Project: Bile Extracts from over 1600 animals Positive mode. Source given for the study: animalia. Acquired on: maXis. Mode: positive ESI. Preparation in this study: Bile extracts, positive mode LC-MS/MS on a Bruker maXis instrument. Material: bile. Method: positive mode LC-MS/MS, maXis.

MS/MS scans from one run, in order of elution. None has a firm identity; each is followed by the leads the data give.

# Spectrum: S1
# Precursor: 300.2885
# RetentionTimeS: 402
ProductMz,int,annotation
95.0872,131,
96.0890,41,
97.1041,22,
107.0894,26,
109.1041,87,
111.1213,22,
117.0750,22,
123.1152,46,
138.1350,30,
147.1175,40,
149.1455,21,
159.0822,39,
165.1630,23,
186.1160,21,
239.2379,23,
282.2785,999,C18H36NO+ loss of H2O
283.1717,22,
283.2622,757,C18H35O2+ loss of NH3
284.2674,148,
285.2561,37,
300.2849,87,
Call: [M+H]+ of C18H37NO2; probably Palmitoylethanolamide, CCCCCCCCCCCCCCCC(=O)NCCO or a near isomer. This scan alone may not settle the call. (p = 0.78).
Possible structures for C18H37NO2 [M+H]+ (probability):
Palmitoylethanolamide, CCCCCCCCCCCCCCCC(=O)NCCO: 38%
N-(3-hydroxypropyl)pentadecanamide, CCCCCCCCCCCCCCC(=O)NCCCO: 4%
none of these: 58%

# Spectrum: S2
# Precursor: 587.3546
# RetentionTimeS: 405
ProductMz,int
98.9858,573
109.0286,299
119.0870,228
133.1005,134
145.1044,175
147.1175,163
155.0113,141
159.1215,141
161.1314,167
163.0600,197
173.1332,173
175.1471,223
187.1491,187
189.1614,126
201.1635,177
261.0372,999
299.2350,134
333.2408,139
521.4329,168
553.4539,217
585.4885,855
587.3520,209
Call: Tentative composition C34H51O8+. This scan alone may not settle the call.

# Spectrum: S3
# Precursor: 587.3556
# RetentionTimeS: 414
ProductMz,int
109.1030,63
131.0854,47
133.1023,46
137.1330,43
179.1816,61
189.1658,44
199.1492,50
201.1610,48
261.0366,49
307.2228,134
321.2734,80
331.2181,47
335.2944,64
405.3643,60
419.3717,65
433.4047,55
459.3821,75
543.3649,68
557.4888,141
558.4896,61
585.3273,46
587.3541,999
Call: The ion is C34H51O8+. This scan alone may not settle the call.

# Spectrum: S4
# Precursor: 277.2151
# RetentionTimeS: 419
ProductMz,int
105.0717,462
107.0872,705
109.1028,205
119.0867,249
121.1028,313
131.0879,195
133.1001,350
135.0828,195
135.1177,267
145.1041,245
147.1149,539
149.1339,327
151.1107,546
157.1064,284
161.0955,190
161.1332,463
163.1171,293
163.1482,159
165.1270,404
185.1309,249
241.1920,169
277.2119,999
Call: Small ions: 163.1482 C12H19+, 161.1332 C12H17+, 135.1177 C10H15+. Formula: undetermined. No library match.

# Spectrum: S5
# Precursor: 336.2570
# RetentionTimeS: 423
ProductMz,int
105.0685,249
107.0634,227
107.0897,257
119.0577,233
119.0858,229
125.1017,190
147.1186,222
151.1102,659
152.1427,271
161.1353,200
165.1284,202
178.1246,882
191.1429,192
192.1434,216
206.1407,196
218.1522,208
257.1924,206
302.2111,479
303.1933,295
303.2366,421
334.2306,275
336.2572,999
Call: Small ions: 119.0858 C9H11+. Formula: undetermined. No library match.

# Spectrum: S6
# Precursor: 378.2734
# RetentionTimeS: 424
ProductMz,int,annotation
248.1746,49,C14H22N3O+
276.1669,23,
300.2447,38,
318.2525,215,C19H32N3O+ loss of C2H4O2
319.2556,43,
328.2356,66,
346.2470,999,C20H32N3O2+ loss of CH4O
347.2506,184,
348.2545,25,
378.2725,426,C21H36N3O3+ precursor
Call: Tentative composition C21H36N3O3+. (p = 0.67)

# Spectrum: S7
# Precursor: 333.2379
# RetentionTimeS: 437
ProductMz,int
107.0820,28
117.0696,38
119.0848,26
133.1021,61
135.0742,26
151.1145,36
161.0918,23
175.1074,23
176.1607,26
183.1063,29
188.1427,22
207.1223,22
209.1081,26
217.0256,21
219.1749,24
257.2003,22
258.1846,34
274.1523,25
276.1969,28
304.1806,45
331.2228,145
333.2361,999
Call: Small ions: 161.0918 C6H13N2O3+, 133.1021 C10H13+, 117.0696 C9H9+. Formula: undetermined. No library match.

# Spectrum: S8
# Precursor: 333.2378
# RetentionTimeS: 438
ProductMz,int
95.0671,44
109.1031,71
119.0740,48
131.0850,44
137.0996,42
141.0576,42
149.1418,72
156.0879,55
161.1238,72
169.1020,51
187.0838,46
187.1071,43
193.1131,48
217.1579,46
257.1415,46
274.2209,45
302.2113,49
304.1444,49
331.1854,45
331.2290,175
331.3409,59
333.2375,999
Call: Small ions: 131.0850 C10H11+. Formula: undetermined. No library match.
